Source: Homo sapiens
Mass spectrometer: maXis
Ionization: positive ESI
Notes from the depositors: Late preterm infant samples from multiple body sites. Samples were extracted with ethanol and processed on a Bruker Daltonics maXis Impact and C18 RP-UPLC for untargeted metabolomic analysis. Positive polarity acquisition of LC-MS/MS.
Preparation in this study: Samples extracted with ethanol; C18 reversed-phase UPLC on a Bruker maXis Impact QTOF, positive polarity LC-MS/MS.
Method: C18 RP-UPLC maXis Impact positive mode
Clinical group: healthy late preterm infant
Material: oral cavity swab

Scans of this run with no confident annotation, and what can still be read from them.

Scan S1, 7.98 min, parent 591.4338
411.368  100 <C29H47O+>; 412.372  32; 413.376  5; 589.436  13
ID: Ion C35H59O7+, likely [M+H]+ of C35H58O7; structure open. This scan alone may not settle the call. (p = 0.81).
Chance of each structure for C35H58O7 [M+H]+: CCC(CCC(C)C1CCC2C3C(=O)C=C4CC(OC5OC(CO)C(O)C(O)C5O)CCC4(C)C3CCC12C)C(C)C: 38% | none of these: 62%

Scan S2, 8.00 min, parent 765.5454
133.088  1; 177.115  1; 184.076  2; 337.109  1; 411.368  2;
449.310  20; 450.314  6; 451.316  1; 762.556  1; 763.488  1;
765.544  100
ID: Ion formula probably C42H79NaO8P+. This ion alone may not settle the call.

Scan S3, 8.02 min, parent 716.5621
85.101  13 <C6H13+>; 89.062  52 <C4H9O2+>; 117.092  11 <C6H13O2+>; 133.087  100 <C6H13O3+>; 177.114  65 <C8H17O4+>;
184.075  18; 197.228  18 <C14H29+>; 221.143  10; 241.254  10 <C16H33O+>; 285.281  13 <C18H37O2+>;
329.312  11; 411.366  13; 479.266  12; 647.390  15; 699.537  34 <C36H75O12+ loss of NH3>;
713.473  25; 714.487  18; 716.562  41 <precursor>
ID: Ion formula probably C36H78NO12+. This scan alone may not settle the call. (p = 0.66).
Chance of each structure for C36H74O12 [M+NH4]+: CCCCCCCCCCCCCCOCCOCCOCCOCCOCCOCCOCCOCCOCCOCCOCCO: 18% | none of these: 82%

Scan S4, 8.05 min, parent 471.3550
95.087  15 <C7H11+>; 113.026  28 <C5H5O3+>; 121.103  19 <C9H13+>; 147.119  24 <C11H15+>; 149.135  13 <C11H17+>;
161.135  25 <C12H17+>; 185.012  16; 191.181  13 <C14H23+>; 339.273  21 <C24H35O+>; 369.322  33;
383.334  20 <C27H43O+ loss of C2H4N2O2>; 384.335  19; 393.322  14 <C28H41O+ loss of CH6N2O2>; 411.332  100 <C28H43O2+ loss of CH4N2O>; 412.336  25;
435.329  13; 453.338  20; 469.342  13
ID: Ion formula probably C29H47N2O3+. This scan alone may not settle the call. (p = 0.60)

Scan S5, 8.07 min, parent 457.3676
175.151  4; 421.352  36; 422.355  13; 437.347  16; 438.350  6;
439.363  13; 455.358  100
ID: Ranked ion formulas (unconfirmed): C30H49O3+ (97% of fragment height). Assuming C30H49O3+: assigned ions: 439.363 C30H47O2+, 421.352 C30H45O+, 175.151 C13H19+. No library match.

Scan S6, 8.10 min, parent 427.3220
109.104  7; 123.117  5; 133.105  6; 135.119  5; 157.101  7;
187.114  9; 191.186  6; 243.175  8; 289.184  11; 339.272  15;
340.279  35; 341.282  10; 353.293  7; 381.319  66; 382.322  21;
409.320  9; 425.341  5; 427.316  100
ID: Neutral losses: CH2O2 to 381.319. Ranked ion formulas (unconfirmed): C28H43O3+ (69% of fragment height). Assuming C28H43O3+: fragments: 381.319 C27H41O+, 339.272 C24H35O+, 289.184 C18H25O3+, 243.175 C17H23O+, 187.114 C13H15O+, 157.101 C12H13+, 135.119 C10H15+, 123.117 C9H15+. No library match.

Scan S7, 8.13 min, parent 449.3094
71.087  2 <C5H11+>; 89.061  5; 95.090  3; 133.088  10; 161.135  2 <C12H17+>;
173.098  2 <C12H13O+>; 239.153  3; 337.217  2; 362.265  4; 389.348  2;
393.356  2; 417.347  2; 429.296  2; 447.297  5; 449.307  100 <precursor>
ID: Ion C28H42NaO3+, likely [M+Na]+ of C28H42O3; structure open. This ion alone may not settle the call. (p = 0.80)

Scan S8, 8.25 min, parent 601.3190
177.031  3; 179.070  12; 259.037  16; 315.101  41; 316.104  5;
427.190  2 <C19H33NaO7P+>; 443.186  3; 445.201  2; 471.182  10 <C20H33NaO9P+>; 472.185  2;
499.250  11; 500.253  3; 501.263  5; 527.245  17 <C24H41NaO9P+ loss of C4H10O>; 528.248  4;
545.256  17 <C24H43NaO10P+ loss of C4H8>; 546.259  5; 601.319  100 <precursor>
ID: Ion C28H51NaO10P+, likely [M+Na]+ of C28H51O10P; structure open. This scan alone may not settle the call. (p = 0.77)

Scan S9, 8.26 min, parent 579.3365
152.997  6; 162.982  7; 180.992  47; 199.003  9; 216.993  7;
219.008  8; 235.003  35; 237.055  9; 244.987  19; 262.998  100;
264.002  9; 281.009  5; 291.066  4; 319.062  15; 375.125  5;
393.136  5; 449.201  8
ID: Ion formula probably C28H52O10P+. This scan alone may not settle the call.

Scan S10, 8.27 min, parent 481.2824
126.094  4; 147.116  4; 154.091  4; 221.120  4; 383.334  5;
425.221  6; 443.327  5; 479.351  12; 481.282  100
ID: Ion formula probably C32H37N2O2+. This scan alone may not settle the call.

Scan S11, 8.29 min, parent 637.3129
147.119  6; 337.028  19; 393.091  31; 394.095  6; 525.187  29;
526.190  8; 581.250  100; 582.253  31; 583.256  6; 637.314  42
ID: Neutral losses: C4H8 to 581.250. Ranked ion formulas (unconfirmed): C29H49O15+ (95% of fragment height). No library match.

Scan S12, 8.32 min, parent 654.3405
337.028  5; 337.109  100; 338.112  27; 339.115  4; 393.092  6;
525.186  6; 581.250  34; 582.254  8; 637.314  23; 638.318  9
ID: Neutral losses: NH3 to 637.314. Ranked ion formulas (unconfirmed): C33H53NO10P+ (94% of fragment height); C35H48N3O9+ (94% of fragment height). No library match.

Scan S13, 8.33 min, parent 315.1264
105.035  43 <C7H5O+>; 149.062  100 <C9H9O2+>; 150.064  12
ID: Likely Diethylene glycol dibenzoate, O=C(OCCOCCOC(=O)c1ccccc1)c1ccccc1 or a close isomer (C18H18O5, [M+H]+). (p = 0.89).
Chance of each structure for C18H18O5 [M+H]+: Diethylene glycol dibenzoate, O=C(OCCOCCOC(=O)c1ccccc1)c1ccccc1: 45% | none of these: 55%

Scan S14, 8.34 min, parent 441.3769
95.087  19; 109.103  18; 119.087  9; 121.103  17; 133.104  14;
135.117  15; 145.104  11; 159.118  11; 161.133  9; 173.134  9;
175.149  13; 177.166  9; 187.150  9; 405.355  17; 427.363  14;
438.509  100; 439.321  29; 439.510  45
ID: The ion is C30H49O2+. This scan alone may not settle the call. Some main peaks are unassigned, so the spectrum may be mixed.

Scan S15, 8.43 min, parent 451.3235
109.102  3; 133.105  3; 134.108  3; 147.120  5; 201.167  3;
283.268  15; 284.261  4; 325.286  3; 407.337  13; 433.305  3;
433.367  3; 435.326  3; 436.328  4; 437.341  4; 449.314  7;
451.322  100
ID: Ion formula probably C30H43O3+. This scan alone may not settle the call.

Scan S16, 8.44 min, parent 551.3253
89.060  1; 133.088  2; 393.191  1 <C25H26FO3+>; 421.185  2 <C26H26FO4+>; 449.257  10 <C31H33N2O+>;
450.261  3; 451.271  5; 452.275  1; 477.250  9 <C30H34FO4+ loss of C3H10N2>; 478.254  3;
479.262  1 <C30H36FO4+ loss of C3H8N2>; 493.240  1; 495.264  4 <C29H36FN2O4+ loss of C4H8>; 496.269  1; 548.367  1;
549.313  5; 549.387  2; 551.325  100 <precursor>
ID: Ion formula probably C33H44FN2O4+. This scan alone may not settle the call. (p = 0.71).
Chance of each structure for C33H43FN2O4 [M+H]+: Cc1nc2c(cc(C3CCC(C)(C)CC3)n2C)c(-c2cc(F)c3c(c2C)CCCO3)c1C(OC(C)(C)C)C(=O)O: 27% | none of these: 73%

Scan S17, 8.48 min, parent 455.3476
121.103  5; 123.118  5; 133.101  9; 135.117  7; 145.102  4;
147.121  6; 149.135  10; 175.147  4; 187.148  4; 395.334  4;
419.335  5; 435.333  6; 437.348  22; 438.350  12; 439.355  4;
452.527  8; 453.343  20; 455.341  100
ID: By mass alone: 149.135 C11H17+, 123.118 C9H15+, 121.103 C9H13+. No formula scored well. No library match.

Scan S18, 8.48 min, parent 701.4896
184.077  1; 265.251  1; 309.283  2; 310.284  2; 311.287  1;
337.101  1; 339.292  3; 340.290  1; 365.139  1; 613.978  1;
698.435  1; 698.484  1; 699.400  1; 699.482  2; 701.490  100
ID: Ion formula probably C36H70NaO11+. This scan alone may not settle the call.

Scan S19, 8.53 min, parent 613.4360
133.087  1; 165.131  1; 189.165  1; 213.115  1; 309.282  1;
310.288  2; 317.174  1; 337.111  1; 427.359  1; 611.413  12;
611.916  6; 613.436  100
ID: Ion formula probably C32H62NaO9+. This ion alone may not settle the call.

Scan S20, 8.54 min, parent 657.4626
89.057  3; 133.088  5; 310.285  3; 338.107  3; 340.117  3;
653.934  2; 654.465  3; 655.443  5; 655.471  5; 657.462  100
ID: Ion formula probably C34H66NaO10+. This scan alone may not settle the call.

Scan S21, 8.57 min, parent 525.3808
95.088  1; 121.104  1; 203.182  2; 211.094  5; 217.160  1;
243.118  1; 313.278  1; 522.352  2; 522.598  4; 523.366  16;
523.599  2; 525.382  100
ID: Ion C28H54NaO7+, likely [M+Na]+ of C28H54O7; structure open.

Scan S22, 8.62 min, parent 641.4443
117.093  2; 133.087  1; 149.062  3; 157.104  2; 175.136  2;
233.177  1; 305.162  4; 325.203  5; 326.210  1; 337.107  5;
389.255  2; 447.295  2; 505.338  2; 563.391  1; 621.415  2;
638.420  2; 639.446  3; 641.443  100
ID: No formula scored well. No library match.

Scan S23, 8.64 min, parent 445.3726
95.085  11 <C7H11+>; 107.089  11; 109.101  14 <C8H13+>; 119.086  10 <C9H11+>; 123.082  14 <C8H11O+>;
123.119  10 <C9H15+>; 133.102  22 <C10H13+>; 135.118  11 <C10H15+>; 147.119  11 <C11H15+>; 161.135  13 <C12H17+>;
173.134  13 <C13H17+>; 179.071  11 <C10H11O3+>; 241.200  10; 287.202  11 <C19H27O2+>; 389.173  16;
409.353  23 <C29H45O+ loss of 2 H2O>; 427.363  21 <C29H47O2+ loss of H2O>; 443.340  100
ID: Ion formula probably C29H49O3+. This scan alone may not settle the call. (p = 0.80)

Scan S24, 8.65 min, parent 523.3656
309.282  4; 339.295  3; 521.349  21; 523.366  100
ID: Ion formula probably C28H52NaO7+. This scan alone may not settle the call.

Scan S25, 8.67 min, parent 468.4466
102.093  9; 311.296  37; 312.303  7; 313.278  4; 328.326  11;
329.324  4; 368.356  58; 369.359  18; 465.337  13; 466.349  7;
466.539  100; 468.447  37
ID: The ion is C29H58NO3+.
